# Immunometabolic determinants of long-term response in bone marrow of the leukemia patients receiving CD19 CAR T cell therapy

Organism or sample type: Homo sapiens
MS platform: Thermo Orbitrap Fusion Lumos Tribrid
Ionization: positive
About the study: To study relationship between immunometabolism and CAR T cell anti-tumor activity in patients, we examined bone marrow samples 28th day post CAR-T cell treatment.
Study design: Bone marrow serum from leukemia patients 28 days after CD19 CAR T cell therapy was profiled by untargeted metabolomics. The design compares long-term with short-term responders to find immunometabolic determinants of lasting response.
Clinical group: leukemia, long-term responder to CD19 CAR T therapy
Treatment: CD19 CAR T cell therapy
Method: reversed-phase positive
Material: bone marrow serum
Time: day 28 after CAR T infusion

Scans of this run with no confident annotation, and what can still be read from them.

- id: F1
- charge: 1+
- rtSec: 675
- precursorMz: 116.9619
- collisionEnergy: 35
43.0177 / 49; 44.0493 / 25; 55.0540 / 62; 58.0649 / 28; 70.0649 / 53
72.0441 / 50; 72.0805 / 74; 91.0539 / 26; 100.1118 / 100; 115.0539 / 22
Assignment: Unknown.

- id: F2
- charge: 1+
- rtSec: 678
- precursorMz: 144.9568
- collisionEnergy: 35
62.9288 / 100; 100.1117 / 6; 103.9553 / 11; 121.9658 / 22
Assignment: Reads as inorganic or metal-containing ion. Confidence 0.80. The spectrum may be mixed.

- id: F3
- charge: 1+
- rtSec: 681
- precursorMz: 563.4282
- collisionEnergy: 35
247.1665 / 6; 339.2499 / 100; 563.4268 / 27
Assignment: Tentative composition C32H60NaO6+. Confidence 0.69.
Assigned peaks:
  563.4268: precursor
  339.2499: C18H36NaO4+
  247.1665: C14H24NaO2+

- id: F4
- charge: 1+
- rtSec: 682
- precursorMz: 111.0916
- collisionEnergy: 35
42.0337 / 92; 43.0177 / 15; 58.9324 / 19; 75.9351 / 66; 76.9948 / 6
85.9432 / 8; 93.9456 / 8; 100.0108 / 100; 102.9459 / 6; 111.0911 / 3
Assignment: Tentative composition C6H11N2+. Some main peaks are unassigned, so the spectrum may be mixed.

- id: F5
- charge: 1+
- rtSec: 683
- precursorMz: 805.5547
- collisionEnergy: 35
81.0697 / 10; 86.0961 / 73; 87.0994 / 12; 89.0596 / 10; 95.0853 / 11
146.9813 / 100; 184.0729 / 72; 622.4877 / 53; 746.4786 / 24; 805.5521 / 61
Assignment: Tentative composition C46H79NO8P+. The selected precursor is its M+1 isotope peak.

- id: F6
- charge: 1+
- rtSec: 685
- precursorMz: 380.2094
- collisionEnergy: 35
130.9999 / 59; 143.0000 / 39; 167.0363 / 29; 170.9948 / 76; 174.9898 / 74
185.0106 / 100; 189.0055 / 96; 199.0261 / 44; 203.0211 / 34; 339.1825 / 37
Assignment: Reads as metal adduct ion. This scan alone may not settle the call. Confidence 0.85.

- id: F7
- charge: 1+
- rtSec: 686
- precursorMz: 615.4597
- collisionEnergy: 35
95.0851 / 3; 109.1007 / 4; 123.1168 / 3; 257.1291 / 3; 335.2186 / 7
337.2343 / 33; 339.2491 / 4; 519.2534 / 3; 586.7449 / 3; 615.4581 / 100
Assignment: Tentative composition C36H64NaO6+. Confidence 0.56.
Assigned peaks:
  615.4581: precursor
  339.2491: C18H36NaO4+
  337.2343: C18H34NaO4+
  335.2186: C18H32NaO4+
  123.1168: C9H15+
  109.1007: C8H13+
  95.0851: C7H11+

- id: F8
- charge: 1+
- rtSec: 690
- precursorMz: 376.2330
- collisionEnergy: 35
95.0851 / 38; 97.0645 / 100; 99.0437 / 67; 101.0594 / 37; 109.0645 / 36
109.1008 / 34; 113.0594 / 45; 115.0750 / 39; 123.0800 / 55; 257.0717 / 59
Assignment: Likely formula C18H30O7 ([M+NH4]+, ion C18H34NO7+). Confidence 0.76.
Assigned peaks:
  123.0800: C8H11O+
  115.0750: C6H11O2+
  113.0594: C6H9O2+
  109.1008: C8H13+
  109.0645: C7H9O+
  101.0594: C5H9O2+
  99.0437: C5H7O2+
  97.0645: C6H9O+
  95.0851: C7H11+

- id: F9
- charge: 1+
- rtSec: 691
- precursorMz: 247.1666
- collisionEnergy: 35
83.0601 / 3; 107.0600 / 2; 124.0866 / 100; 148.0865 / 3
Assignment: Tentative composition C12H19N6+. Confidence 0.74.
Assigned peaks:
  124.0866: C6H10N3+

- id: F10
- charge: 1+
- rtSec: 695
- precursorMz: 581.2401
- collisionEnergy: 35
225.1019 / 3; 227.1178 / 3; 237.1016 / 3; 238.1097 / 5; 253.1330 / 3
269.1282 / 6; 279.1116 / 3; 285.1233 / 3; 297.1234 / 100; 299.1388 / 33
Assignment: Tentative composition C33H33N4O6+. Confidence 0.52.
Assigned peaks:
  299.1388: C17H19N2O3+
  297.1234: C17H17N2O3+
  269.1282: C16H17N2O2+

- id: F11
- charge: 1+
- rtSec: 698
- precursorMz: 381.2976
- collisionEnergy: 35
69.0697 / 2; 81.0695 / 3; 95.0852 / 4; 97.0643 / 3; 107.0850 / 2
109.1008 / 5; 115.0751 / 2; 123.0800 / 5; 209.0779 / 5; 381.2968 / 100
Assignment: Likely the lipid MG 18:0 (C21H42O4, [M+Na]+). Another ion of the same compound would help confirm this. Confidence 0.89.
Assigned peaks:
  381.2968: precursor
  123.0800: C8H11O+
  115.0751: C6H11O2+
  109.1008: C8H13+
  107.0850: C8H11+
  97.0643: C6H9O+
  95.0852: C7H11+
  81.0695: C6H9+
  69.0697: C5H9+

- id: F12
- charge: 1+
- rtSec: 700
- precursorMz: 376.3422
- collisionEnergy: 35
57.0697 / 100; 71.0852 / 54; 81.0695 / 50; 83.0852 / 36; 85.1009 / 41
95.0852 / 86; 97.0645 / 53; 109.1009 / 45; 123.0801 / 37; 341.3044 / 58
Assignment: Likely the lipid MG 18:0 (C21H42O4, [M+NH4]+). Confidence 0.78.
Assigned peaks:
  341.3044: C21H41O3+ (loss of H2O + NH3)
  123.0801: C8H11O+
  109.1009: C8H13+
  97.0645: C6H9O+
  95.0852: C7H11+
  85.1009: C6H13+
  83.0852: C6H11+
  81.0695: C6H9+
  71.0852: C5H11+
  57.0697: C4H9+

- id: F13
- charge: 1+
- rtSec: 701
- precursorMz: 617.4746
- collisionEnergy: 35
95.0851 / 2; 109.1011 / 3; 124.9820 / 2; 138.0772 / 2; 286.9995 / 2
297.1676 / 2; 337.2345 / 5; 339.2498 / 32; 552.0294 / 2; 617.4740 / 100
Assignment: Likely formula C36H66O6 ([M+Na]+, ion C36H66NaO6+). Another ion of the same compound would help confirm this. Confidence 0.74.
Assigned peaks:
  617.4740: precursor
  339.2498: C18H36NaO4+
  337.2345: C18H34NaO4+
  109.1011: C8H13+
  95.0851: C7H11+

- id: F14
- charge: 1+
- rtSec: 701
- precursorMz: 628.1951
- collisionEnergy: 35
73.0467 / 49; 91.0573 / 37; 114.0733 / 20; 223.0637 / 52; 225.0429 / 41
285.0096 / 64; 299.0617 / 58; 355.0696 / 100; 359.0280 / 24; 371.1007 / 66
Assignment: Reads as siloxane background ion. Confidence 0.95.

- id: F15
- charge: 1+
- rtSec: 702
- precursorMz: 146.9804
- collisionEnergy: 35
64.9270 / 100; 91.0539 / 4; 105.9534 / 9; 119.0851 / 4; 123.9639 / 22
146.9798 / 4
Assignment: Reads as inorganic or metal-containing ion. This scan alone may not settle the call. Confidence 0.78.

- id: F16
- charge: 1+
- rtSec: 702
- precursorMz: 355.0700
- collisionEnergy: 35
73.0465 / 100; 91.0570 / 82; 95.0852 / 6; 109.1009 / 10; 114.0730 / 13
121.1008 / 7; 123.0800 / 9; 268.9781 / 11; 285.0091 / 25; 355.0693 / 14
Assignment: Reads as siloxane background ion. Confidence 0.95.

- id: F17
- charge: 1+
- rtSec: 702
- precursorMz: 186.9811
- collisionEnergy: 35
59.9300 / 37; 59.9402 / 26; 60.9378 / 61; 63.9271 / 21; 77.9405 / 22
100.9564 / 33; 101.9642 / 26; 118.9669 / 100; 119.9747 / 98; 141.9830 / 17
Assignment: Reads as inorganic or metal-containing ion. Confidence 0.80.

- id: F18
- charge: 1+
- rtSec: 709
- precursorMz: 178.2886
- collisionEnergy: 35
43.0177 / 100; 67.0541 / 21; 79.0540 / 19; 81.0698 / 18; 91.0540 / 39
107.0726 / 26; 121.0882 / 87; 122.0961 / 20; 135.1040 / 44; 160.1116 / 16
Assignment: Not annotated.

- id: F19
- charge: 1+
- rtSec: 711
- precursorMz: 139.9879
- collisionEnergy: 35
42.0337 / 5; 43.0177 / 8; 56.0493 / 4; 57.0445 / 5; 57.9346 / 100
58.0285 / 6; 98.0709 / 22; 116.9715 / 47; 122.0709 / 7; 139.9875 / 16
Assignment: Reads as inorganic or metal-containing ion. Confidence 0.80.

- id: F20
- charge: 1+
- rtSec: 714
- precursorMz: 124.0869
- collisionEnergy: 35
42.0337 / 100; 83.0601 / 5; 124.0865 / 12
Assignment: Likely 3,3'-Iminobispropanenitrile, N#CCCNCCC#N or a close isomer (C6H9N3, [M+H]+). Likely class: Organonitrogen compounds. Confidence 0.74.
Structure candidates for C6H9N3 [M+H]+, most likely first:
  3,3'-Iminobispropanenitrile, N#CCCNCCC#N (44%)
  other (56%)
Assigned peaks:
  124.0865: precursor
  83.0601: C4H7N2+ (loss of C2H3N)
  42.0337: C2H4N+ (loss of C4H6N2)

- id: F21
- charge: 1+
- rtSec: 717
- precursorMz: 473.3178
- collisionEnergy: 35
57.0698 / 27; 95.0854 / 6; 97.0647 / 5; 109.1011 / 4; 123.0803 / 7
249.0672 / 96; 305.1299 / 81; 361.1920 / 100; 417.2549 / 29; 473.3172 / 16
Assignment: Likely formula C29H45O3P ([M+H]+, ion C29H46O3P+). Likely class: Benzene and substituted derivatives. Confidence 0.89.
Structure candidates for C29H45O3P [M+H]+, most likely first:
  CC(C)(C)c1ccc(OP(C)(=O)Oc2ccc(C(C)(C)C)cc2C(C)(C)C)c(C(C)(C)C)c1 (25%)
  bis(2,4-ditert-butylphenyl) methyl phosphite, COP(Oc1ccc(C(C)(C)C)cc1C(C)(C)C)Oc1ccc(C(C)(C)C)cc1C(C)(C)C (14%)
  Cc1cc(C(C)(C)C)c(OP(O)Oc2ccc(C(C)(C)C)cc2C(C)(C)C)c(C(C)(C)C)c1 (11%)
  other (50%)
Assigned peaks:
  473.3172: precursor
  417.2549: C25H38O3P+ (loss of C4H8)
  361.1920: C21H30O3P+
  305.1299: C17H22O3P+
  249.0672: C13H14O3P+
  109.1011: C8H13+
  95.0854: C7H11+
  57.0698: C4H9+

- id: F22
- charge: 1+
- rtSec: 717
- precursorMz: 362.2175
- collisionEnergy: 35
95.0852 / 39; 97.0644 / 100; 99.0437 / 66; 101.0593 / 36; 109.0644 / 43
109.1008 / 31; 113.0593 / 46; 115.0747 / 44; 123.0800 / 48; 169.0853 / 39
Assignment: Likely formula C17H28O7 ([M+NH4]+, ion C17H32NO7+). Confidence 0.83.
Assigned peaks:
  169.0853: C9H13O3+
  123.0800: C8H11O+
  115.0747: C6H11O2+
  113.0593: C6H9O2+
  109.1008: C8H13+
  109.0644: C7H9O+
  101.0593: C5H9O2+
  99.0437: C5H7O2+
  97.0644: C6H9O+
  95.0852: C7H11+

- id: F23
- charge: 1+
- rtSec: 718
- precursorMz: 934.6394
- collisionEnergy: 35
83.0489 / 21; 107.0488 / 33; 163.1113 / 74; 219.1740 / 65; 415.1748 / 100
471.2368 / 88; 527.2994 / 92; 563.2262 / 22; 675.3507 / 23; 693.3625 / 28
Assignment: [M+NH4]+ of C56H84O10, probably CC(C)(C)c1cc(CCC(=O)OCC(CO)(COC(=O)CCc2cc(C(C)(C)C)c(O)c(C(C)(C)C)c2)COC(=O)CCc2cc(C(C)(C)C)c(O)c(C(C)(C)C)c2)cc(C(C)(C)C)c1O. Confidence 0.73.
Structure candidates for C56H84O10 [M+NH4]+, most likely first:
  CC(C)(C)c1cc(CCC(=O)OCC(CO)(COC(=O)CCc2cc(C(C)(C)C)c(O)c(C(C)(C)C)c2)COC(=O)CCc2cc(C(C)(C)C)c(O)c(C(C)(C)C)c2)cc(C(C)(C)C)c1O (73%)
  other (27%)
Assigned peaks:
  693.3625: C40H53O10+
  527.2994: C31H43O7+
  471.2368: C27H35O7+
  415.1748: C23H27O7+
  219.1740: C15H23O+ (piece *Cc1cc(C(C)(C)C)c(O)c(C(C)(C)C)c1)
  163.1113: C11H15O+
  107.0488: C7H7O+ hydroxybenzyl
  83.0489: C5H7O+

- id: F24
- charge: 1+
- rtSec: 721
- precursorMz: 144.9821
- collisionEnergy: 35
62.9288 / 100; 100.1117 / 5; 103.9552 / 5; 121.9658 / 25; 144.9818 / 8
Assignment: Reads as inorganic or metal-containing ion. Confidence 0.80.

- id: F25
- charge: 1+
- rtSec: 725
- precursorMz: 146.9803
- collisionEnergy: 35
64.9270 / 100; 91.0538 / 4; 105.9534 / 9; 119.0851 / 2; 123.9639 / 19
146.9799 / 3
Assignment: Reads as inorganic or metal-containing ion. This scan alone may not settle the call. Confidence 0.78.

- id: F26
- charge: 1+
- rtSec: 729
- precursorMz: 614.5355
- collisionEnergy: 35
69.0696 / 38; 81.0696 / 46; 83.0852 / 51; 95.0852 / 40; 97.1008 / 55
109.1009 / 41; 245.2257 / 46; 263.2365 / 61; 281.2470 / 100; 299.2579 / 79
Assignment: Tentative composition C36H72NO6+. Confidence 0.62.
Assigned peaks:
  299.2579: C18H35O3+
  281.2470: C18H33O2+
  263.2365: C18H31O+
  245.2257: C18H29+
  109.1009: C8H13+
  97.1008: C7H13+
  95.0852: C7H11+
  83.0852: C6H11+
  81.0696: C6H9+
  69.0696: C5H9+

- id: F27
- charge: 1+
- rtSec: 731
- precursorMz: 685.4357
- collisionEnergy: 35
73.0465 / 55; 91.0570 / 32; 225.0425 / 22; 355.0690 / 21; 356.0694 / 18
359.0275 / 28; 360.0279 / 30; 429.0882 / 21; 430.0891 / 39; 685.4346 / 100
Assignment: Reads as siloxane background ion. Confidence 0.95.

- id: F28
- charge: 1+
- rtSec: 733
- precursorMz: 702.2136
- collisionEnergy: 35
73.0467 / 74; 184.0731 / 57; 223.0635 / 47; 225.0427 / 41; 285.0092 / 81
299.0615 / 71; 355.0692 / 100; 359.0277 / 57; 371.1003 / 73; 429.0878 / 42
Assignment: Unassigned.

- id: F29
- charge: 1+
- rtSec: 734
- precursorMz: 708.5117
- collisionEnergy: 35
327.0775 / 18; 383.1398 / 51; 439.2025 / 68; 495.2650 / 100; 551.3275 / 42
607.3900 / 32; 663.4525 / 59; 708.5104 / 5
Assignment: Mass differences fit C2H7N to 663.4525. Ranked ion formulas (unconfirmed): C44H71NO4P+ (score 0.35, explains 98%).

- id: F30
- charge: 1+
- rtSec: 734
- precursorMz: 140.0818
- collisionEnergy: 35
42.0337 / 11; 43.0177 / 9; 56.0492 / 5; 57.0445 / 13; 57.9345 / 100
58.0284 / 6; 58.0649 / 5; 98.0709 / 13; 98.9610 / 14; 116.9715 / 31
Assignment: Tentative composition C6H10N3O+. Some main peaks are unassigned, so the spectrum may be mixed.

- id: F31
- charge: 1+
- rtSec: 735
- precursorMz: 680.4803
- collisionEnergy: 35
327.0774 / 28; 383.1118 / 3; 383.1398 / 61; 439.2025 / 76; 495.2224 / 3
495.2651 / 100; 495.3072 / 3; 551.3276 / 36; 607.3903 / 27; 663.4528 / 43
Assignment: [M+NH4]+ of C42H63O4P, probably Tris(2,4-di-tert-butylphenyl)phosphate, CC(C)(C)c1ccc(OP(=O)(Oc2ccc(C(C)(C)C)cc2C(C)(C)C)Oc2ccc(C(C)(C)C)cc2C(C)(C)C)c(C(C)(C)C)c1. Likely class: Organic phosphoric acids and derivatives. Confidence 0.74.
Structure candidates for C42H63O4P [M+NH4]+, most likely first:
  Tris(2,4-di-tert-butylphenyl)phosphate, CC(C)(C)c1ccc(OP(=O)(Oc2ccc(C(C)(C)C)cc2C(C)(C)C)Oc2ccc(C(C)(C)C)cc2C(C)(C)C)c(C(C)(C)C)c1 (74%)
  other (26%)
Assigned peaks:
  663.4528: C42H64O4P+ (loss of NH3)
  607.3903: C38H56O4P+ (loss of C4H11N)
  551.3276: C34H48O4P+
  495.2651: C30H40O4P+
  439.2025: C26H32O4P+
  383.1398: C22H24O4P+
  327.0774: C18H16O4P+

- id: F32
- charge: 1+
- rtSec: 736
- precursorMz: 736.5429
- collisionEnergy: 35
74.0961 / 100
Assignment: Small ions: 74.0961 C4H12N+. Ranked ion formulas (unconfirmed): C46H75NO4P+ (score 0.36, explains 100%).

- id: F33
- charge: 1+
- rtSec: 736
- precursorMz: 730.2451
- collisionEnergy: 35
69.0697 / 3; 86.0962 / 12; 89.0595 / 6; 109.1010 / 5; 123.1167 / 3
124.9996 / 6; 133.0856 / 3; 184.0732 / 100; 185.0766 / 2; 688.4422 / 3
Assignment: Small ions: 89.0595 C4H9O2+, 86.0962 C5H12N+.

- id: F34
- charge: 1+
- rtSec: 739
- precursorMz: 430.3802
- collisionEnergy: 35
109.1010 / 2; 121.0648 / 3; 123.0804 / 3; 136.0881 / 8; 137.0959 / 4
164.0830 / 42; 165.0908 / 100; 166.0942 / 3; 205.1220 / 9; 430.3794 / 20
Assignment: Small ions: 165.0908 C10H13O2+. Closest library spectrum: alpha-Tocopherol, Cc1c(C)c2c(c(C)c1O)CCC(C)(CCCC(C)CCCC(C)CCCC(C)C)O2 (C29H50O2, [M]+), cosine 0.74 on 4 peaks; too weak to name it.
